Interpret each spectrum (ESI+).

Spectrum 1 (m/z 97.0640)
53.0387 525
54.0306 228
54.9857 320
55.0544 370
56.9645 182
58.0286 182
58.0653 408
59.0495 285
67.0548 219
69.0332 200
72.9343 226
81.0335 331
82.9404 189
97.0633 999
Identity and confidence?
Likely formula C6H8O ([M+H]+, ion C6H9O+). tR 11.7 min.

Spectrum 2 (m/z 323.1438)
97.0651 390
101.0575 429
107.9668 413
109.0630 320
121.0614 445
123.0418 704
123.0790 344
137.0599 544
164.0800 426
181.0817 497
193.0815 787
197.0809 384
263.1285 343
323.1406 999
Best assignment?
Small ions: 97.0651 C6H9O+. No confident formula. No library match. tR 11.8 min.

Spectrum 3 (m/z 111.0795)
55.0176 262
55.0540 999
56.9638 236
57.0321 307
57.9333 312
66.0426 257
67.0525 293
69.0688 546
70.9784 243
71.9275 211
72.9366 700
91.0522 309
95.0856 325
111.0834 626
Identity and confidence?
Precursor loses C2H2O to 69.0688, C4H8 to 55.0176. Small ions: 95.0856 C7H11+, 69.0688 C5H9+, 55.0540 C4H7+, 55.0176 C3H3O+. No confident formula. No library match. tR 11.8 min.

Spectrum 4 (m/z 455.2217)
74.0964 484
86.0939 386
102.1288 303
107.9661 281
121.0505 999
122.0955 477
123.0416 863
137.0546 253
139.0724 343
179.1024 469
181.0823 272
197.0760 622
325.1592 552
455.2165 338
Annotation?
Small ions: 122.0955 C8H12N+, 74.0964 C4H12N+. No confident formula. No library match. tR 11.9 min.

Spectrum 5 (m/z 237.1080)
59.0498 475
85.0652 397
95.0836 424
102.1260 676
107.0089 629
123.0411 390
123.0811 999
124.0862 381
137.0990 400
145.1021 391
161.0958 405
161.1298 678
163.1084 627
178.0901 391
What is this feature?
Ion formula probably C11H18NaO4+. This spectrum alone may not be enough to confirm it. Estimated probability 0.54. tR 12.0 min.
Fragment ions: 59.0498 C3H7O+; 85.0652 C5H9O+; 107.0089 C4H4NaO2+; 123.0411 C5H8NaO2+; 123.0811 C8H11O+; 161.0958 C11H13O+; 163.1084 C9H16NaO+

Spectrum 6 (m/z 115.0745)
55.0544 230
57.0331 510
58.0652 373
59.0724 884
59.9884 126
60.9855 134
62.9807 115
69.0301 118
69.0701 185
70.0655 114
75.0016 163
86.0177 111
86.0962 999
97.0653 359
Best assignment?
Precursor loses H2O to 97.0653, CH2O2 to 69.0701, C2H4O2 to 55.0544. Small ions: 97.0653 C6H9O+, 70.0655 C4H8N+, 69.0701 C5H9+, 58.0652 C3H8N+, 57.0331 C3H5O+, 55.0544 C4H7+. No confident formula. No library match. tR 12.0 min.

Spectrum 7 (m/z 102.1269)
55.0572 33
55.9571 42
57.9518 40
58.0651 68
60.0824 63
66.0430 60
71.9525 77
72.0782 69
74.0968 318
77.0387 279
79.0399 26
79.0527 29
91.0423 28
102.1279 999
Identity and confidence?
Ion formula probably C6H16N+. This spectrum alone may not be enough to confirm it. tR 12.1 min.

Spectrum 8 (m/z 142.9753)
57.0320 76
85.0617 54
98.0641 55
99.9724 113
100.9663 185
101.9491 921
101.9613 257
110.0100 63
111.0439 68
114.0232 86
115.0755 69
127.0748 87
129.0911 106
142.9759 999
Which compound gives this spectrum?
No confident formula. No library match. tR 12.1 min.

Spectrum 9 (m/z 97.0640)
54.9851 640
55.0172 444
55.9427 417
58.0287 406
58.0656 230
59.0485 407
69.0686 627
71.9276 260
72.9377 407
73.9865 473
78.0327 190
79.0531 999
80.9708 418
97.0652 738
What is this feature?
Likely formula C6H8O ([M+H]+, ion C6H9O+). Some main peaks are unassigned, so the spectrum may be mixed. tR 12.4 min.

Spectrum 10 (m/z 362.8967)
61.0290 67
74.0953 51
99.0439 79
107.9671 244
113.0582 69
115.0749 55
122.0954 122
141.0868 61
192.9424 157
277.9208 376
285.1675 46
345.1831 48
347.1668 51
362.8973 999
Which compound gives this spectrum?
Small ions: 122.0954 C8H12N+, 74.0953 C4H12N+, 61.0290 C2H5O2+. No confident formula. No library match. tR 12.4 min.

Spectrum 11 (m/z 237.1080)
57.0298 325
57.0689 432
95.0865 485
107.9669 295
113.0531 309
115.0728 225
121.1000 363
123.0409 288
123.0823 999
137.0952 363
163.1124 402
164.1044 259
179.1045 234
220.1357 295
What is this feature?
Small ions: 57.0689 C4H9+. No confident formula. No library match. tR 12.5 min.

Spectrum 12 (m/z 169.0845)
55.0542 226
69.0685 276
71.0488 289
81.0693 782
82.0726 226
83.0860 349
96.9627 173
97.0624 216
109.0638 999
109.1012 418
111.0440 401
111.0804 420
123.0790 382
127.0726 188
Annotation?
Ion formula probably C9H13O3+. This spectrum alone may not be enough to confirm it. Estimated probability 0.72. tR 12.5 min.
Chance of each structure for C9H12O3 [M+H]+: 3-methyl-2-(3-oxobutyl)-2H-furan-5-one, CC(=O)CCC1OC(=O)C=C1C (25%); 3,5-dimethyl-5-(2-oxopropyl)furan-2-one, CC(=O)CC1(C)C=C(C)C(=O)O1 (6%); CC(=O)CCC1=C(C)COC1=O (in silico) (3%); none of these (66%)
Fragment ions: 55.0542 C4H7+; 71.0488 C4H7O+; 81.0693 C6H9+; 83.0860 C6H11+; 109.0638 C7H9O+; 111.0440 C6H7O2+; 111.0804 C7H11O+; 123.0790 C8H11O+

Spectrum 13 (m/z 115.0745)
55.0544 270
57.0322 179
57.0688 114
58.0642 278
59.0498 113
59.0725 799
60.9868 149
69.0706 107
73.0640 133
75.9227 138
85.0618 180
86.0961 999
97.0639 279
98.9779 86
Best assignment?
Precursor loses H2O to 97.0639, C2H2O to 73.0640, CH2O2 to 69.0706, C2H4O2 to 55.0544. Small ions: 69.0706 C5H9+, 59.0498 C3H7O+, 58.0642 C3H8N+, 57.0688 C4H9+, 57.0322 C3H5O+, 55.0544 C4H7+. No confident formula. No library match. tR 12.6 min.

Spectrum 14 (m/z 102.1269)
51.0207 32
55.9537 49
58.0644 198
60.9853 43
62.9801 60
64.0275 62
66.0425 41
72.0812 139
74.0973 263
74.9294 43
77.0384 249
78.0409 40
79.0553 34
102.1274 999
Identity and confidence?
Likely formula C6H15N ([M+H]+, ion C6H16N+). tR 12.7 min.

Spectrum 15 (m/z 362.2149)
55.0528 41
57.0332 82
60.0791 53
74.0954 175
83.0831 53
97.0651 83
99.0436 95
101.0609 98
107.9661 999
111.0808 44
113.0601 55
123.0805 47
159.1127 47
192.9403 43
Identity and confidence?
Small ions: 113.0601 C6H9O2+, 97.0651 C6H9O+, 74.0954 C4H12N+, 57.0332 C3H5O+. Ranked ion formulas (unconfirmed): C21H32NO2S+ (score 0.16, explains 61%). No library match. tR 12.8 min.

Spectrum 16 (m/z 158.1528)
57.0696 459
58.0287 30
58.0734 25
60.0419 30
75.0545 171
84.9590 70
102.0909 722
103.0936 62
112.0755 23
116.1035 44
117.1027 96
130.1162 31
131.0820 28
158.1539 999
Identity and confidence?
Ion formula probably C9H20NO+. This spectrum alone may not be enough to confirm it. Estimated probability 0.82. tR 13.0 min.
Fragment ions: 57.0696 C4H9+; 58.0287 C2H4NO+; 102.0909 C5H12NO+; 158.1539 precursor

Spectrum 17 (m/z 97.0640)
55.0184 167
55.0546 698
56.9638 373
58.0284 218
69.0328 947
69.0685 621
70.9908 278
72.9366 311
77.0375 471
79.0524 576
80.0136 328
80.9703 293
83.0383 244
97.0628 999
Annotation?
Precursor loses CO to 69.0685, C2H4 to 69.0328, C2H2O to 55.0546, C3H6 to 55.0184. Small ions: 69.0685 C5H9+, 55.0546 C4H7+, 55.0184 C3H3O+. No confident formula. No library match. tR 13.0 min.

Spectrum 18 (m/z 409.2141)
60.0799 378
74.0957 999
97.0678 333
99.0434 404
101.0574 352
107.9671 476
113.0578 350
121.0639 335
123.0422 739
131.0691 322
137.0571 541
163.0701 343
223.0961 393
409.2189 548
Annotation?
Small ions: 74.0957 C4H12N+, 60.0799 C3H10N+. No confident formula. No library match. tR 13.0 min.

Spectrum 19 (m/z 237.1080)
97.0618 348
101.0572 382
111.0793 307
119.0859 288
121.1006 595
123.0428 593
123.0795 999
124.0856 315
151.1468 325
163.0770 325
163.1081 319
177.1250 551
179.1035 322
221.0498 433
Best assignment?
Precursor loses C2H2O3 to 163.1081. Small ions: 121.1006 C9H13+, 119.0859 C9H11+. No confident formula. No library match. tR 13.1 min.

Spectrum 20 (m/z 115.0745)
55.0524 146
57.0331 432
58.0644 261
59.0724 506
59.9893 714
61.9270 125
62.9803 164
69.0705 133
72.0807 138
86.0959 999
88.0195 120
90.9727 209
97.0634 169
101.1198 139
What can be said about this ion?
Precursor loses H2O to 97.0634, CH2O2 to 69.0705. Small ions: 69.0705 C5H9+, 58.0644 C3H8N+, 57.0331 C3H5O+. No confident formula. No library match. tR 13.3 min.

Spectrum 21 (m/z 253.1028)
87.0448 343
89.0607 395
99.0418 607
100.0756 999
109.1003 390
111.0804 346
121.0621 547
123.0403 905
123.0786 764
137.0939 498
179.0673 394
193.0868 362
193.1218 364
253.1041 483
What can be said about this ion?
Ion formula probably C11H18NaO5+. This spectrum alone may not be enough to confirm it. Estimated probability 0.71. tR 13.3 min.
Fragment ions: 87.0448 C4H7O2+; 99.0418 C3H8NaO2+; 109.1003 C8H13+; 111.0804 C7H11O+; 121.0621 C6H10NaO+; 123.0403 C5H8NaO2+; 123.0786 C6H12NaO+; 137.0939 C7H14NaO+; 179.0673 C8H12NaO3+; 253.1041 precursor

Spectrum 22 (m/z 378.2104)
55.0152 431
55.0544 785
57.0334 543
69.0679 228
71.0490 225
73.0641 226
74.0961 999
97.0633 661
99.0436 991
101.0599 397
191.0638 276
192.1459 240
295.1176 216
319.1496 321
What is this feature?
Ion formula probably C17H32NO8+. Estimated probability 0.59. tR 13.4 min.
Fragment ions: 55.0544 C4H7+; 57.0334 C3H5O+; 71.0490 C4H7O+; 73.0641 C4H9O+; 97.0633 C6H9O+; 99.0436 C5H7O2+; 101.0599 C5H9O2+

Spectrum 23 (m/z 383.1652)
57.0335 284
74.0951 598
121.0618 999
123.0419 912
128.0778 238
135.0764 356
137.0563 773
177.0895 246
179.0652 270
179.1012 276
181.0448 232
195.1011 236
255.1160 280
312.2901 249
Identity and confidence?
Small ions: 74.0951 C4H12N+, 57.0335 C3H5O+. No confident formula. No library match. tR 13.4 min.

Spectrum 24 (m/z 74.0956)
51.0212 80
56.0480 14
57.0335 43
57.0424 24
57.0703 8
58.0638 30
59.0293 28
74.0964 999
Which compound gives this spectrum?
Likely formula C4H11N ([M+H]+, ion C4H12N+). tR 13.5 min.

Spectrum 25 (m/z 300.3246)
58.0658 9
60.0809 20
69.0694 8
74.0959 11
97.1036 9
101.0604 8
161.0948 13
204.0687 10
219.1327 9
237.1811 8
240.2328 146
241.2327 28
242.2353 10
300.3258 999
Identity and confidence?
Small ions: 74.0959 C4H12N+, 69.0694 C5H9+, 60.0809 C3H10N+, 58.0658 C3H8N+. No confident formula. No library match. tR 13.6 min.

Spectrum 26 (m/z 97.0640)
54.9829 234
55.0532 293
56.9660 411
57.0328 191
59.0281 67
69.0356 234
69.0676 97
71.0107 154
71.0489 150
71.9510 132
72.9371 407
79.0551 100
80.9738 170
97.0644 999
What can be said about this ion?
Ion formula probably C6H9O+. Some main peaks are unassigned, so the spectrum may be mixed. tR 13.6 min.

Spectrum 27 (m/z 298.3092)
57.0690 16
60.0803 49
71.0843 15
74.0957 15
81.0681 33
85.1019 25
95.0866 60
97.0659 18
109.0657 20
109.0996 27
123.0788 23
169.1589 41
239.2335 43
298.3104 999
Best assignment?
Ion formula probably C19H40NO+. This spectrum alone may not be enough to confirm it. tR 13.7 min.

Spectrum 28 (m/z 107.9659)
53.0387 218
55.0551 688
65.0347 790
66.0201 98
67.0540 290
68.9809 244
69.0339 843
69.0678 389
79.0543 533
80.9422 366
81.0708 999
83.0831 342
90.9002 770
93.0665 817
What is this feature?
No confident formula. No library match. tR 13.7 min.

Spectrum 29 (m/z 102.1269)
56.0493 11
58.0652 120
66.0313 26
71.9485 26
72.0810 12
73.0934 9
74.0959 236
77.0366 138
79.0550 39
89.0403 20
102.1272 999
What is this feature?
Likely formula C6H15N ([M+H]+, ion C6H16N+). Class: Organonitrogen compounds. Estimated probability 0.88. tR 13.9 min.
Chance of each structure for C6H15N [M+H]+: Triethylamine, CCN(CC)CC (11%); hexylamine, CCCCCCN (11%); 1,3-Dimethylbutylamine, CC(C)CC(C)N (5%); butan-2-yl-methanidyl-methylazanium, [CH2-][NH+](C)C(C)CC (4%); none of these (69%)
Fragment ions: 58.0652 C3H8N+; 72.0810 C4H10N+; 74.0959 C4H12N+; 102.1272 precursor

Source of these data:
Source given for the study: Homo sapiens
Acquired on: 6545 Q-TOF LC/MS
Dataset: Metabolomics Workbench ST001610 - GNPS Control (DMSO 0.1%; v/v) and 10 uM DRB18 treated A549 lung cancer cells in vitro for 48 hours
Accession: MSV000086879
